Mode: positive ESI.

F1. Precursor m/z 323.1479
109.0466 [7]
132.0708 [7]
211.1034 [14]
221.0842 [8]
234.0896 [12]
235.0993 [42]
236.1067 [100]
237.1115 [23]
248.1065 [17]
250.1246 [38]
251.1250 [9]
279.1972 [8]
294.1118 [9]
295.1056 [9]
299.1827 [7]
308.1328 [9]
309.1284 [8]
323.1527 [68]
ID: Reads as metal adduct ion. tR 204 s.

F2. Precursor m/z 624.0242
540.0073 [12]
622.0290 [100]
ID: Reads as inorganic or metal-containing ion. This scan alone may not settle the call. tR 196 s.

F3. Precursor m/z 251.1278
195.0793 [5]
221.0843 [28] C13H9N4+
222.0845 [6]
235.0989 [30] C14H11N4+
236.1073 [100]
237.1091 [17]
251.1304 [56] C15H15N4+ precursor
ID: Likely formula C15H14N4 ([M+H]+, ion C15H15N4+). tR 200 s.

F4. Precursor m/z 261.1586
98.9750 [13]
131.0618 [52] C8H7N2+
132.0683 [48]
133.0778 [40] C8H9N2+
134.0826 [14]
145.0782 [40]
146.0832 [14]
161.0741 [17]
169.0750 [14]
184.1000 [13]
213.1421 [14]
215.1557 [32] C14H19N2+
227.1575 [39]
243.1514 [100] C15H19N2O+
243.1868 [16]
245.0855 [45]
245.1672 [70]
261.1611 [34] C15H21N2O2+ precursor
ID: Ion formula probably C15H21N2O2+. tR 204 s.
Ranked candidates for C15H20N2O2 [M+H]+: 8-imidazo[1,5-a]pyridin-5-yloctanoic acid, O=C(O)CCCCCCCc1cccc2cncn12, p=30% | 8-(1H-benzimidazol-2-yl)-1-hydroxyoctan-2-one, O=C(CO)CCCCCCc1nc2ccccc2[nH]1, p=6% | something else, p=64%

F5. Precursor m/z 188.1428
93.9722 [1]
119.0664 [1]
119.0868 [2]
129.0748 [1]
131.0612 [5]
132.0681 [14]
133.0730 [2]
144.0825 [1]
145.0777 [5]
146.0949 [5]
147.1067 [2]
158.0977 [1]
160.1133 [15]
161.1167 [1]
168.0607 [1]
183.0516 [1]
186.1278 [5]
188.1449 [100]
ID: Likely formula C13H17N ([M+H]+, ion C13H18N+). tR 193 s.

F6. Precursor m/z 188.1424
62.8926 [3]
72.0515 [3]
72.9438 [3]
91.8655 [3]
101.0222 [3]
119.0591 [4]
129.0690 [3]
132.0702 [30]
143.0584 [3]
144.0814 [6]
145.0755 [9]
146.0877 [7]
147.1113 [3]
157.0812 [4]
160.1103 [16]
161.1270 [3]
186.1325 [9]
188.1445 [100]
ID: Ion formula C13H18N+; adduct and structure open. This scan alone may not settle the call. tR 194 s.

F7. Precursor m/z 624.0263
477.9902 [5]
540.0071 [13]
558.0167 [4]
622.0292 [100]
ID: Reads as inorganic or metal-containing ion. This scan alone may not settle the call. tR 197 s.

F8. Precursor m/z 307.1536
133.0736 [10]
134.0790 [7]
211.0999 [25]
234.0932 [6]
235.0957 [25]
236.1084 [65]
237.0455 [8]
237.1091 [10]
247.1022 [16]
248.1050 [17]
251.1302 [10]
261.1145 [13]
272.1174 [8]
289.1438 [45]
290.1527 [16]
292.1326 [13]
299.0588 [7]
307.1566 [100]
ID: Candidate ion formulas, none certain: C18H19N4O+ (69% of fragment height). Top candidate: [M+H]+ of C18H18N4O. Under C18H19N4O+: fragment formulas: 289.1438 C18H17N4+, 272.1174 C18H14N3+, 261.1145 C16H13N4+, 251.1302 C15H15N4+, 248.1050 C17H14NO+, 236.1084 C16H14NO+, 235.0957 C14H11N4+, 234.0932 C16H12NO+. Losses from the precursor: H2O to 289.1438, H2O + NH3 to 272.1174, C2H6O to 261.1145. tR 203 s.

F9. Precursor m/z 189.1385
119.0612 [6] C7H7N2+
131.0611 [18] C8H7N2+
132.0690 [100]
133.0721 [8]
145.0767 [14] C9H9N2+
189.1404 [70] C12H17N2+ precursor
ID: Tentatively 2-pentyl-1H-benzimidazole, CCCCCc1nc2ccccc2[nH]1 or a related isomer (C12H16N2, [M+H]+). tR 199 s.
Ranked candidates for C12H16N2 [M+H]+: 2-pentyl-1H-benzimidazole, CCCCCc1nc2ccccc2[nH]1, p=30% | 2-(3-methylbutyl)-1H-benzimidazole, CC(C)CCc1nc2ccccc2[nH]1, p=6% | something else, p=64%

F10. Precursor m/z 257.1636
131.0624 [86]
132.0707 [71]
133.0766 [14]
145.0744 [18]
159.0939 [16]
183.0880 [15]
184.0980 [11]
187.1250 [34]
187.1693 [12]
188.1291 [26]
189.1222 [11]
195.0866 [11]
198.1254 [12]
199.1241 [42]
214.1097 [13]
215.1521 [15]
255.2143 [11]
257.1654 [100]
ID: Ion formula probably C16H21N2O+. This scan alone may not settle the call. tR 195 s.

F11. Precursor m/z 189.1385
119.0608 [4] C7H7N2+
131.0610 [19] C8H7N2+
132.0692 [100]
133.0725 [7]
145.0765 [13] C9H9N2+
146.0819 [4]
189.1405 [64] C12H17N2+ precursor
ID: Tentatively 2-pentyl-1H-benzimidazole, CCCCCc1nc2ccccc2[nH]1 or a related isomer (C12H16N2, [M+H]+). tR 200 s.
Ranked candidates for C12H16N2 [M+H]+: 2-pentyl-1H-benzimidazole, CCCCCc1nc2ccccc2[nH]1, p=30% | 2-(3-methylbutyl)-1H-benzimidazole, CC(C)CCc1nc2ccccc2[nH]1, p=6% | something else, p=64%

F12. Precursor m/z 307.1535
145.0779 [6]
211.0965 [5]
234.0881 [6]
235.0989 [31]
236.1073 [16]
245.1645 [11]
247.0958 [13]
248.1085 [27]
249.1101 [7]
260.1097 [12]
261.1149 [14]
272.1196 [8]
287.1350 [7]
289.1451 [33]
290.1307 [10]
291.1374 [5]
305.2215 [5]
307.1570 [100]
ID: Candidate ion formulas, none certain: C18H19N4O+ (76% of fragment height). Top candidate: [M+H]+ of C18H18N4O. Under C18H19N4O+: assigned ions: 290.1307 C18H16N3O+, 289.1451 C18H17N4+, 272.1196 C18H14N3+, 261.1149 C16H13N4+, 248.1085 C17H14NO+, 247.0958 C15H11N4+, 236.1073 C16H14NO+, 235.0989 C14H11N4+, 211.0965 C12H11N4+, 145.0779 C9H9N2+. Losses from the precursor: NH3 to 290.1307, H2O to 289.1451, H2O + NH3 to 272.1196, C2H6O to 261.1149. tR 199 s.

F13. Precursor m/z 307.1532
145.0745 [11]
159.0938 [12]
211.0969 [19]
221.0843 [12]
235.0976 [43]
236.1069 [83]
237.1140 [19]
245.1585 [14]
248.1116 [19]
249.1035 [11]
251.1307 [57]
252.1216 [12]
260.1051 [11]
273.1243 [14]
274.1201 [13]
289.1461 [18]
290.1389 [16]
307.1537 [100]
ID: Ion formula probably C15H24NaO5+. The call may need more than this one scan. tR 200 s.

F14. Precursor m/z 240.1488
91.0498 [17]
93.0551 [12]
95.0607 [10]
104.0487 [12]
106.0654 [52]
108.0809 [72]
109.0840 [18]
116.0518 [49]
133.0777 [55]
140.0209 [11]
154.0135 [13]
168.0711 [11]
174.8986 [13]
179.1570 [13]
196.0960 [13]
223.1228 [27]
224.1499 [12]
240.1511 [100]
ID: C15H17N3, seen as [M+H]+; assigned to Ditolylguanidine, Cc1ccccc1N=C(N)Nc1ccccc1C. tR 204 s.

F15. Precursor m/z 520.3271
46.9660 [13]
112.0847 [13]
117.0896 [13] C6H13O2+
133.0002 [13]
133.0854 [100] C6H13O3+ (*CCOCCOCCO)
134.0896 [34]
177.0696 [13] C14H9+
177.1122 [72] C8H17O4+ (*CCOCCOCCOCCO)
178.1144 [23]
221.1384 [27] C10H21O5+ (*CCOCCOCCOCCOCCO)
222.1508 [12] C13H20NO2+
239.1431 [16] C17H19O+
239.1658 [13] C14H23O3+
263.1408 [20] C19H19O+
309.1934 [26]
372.2104 [12]
503.3033 [26] C22H47O12+
504.3129 [13]
ID: Likely undecaethylene glycol, OCCOCCOCCOCCOCCOCCOCCOCCOCCOCCOCCO (C22H46O12, [M+NH4]+). tR 204 s.
Ranked candidates for C22H46O12 [M+NH4]+: undecaethylene glycol, OCCOCCOCCOCCOCCOCCOCCOCCOCCOCCOCCO, p=85% | something else, p=15%

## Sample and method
Instrument: impact
Sample metadata: extract: carbon solid-phase filter; method: injection 20 uL; material: sea surface water
Project: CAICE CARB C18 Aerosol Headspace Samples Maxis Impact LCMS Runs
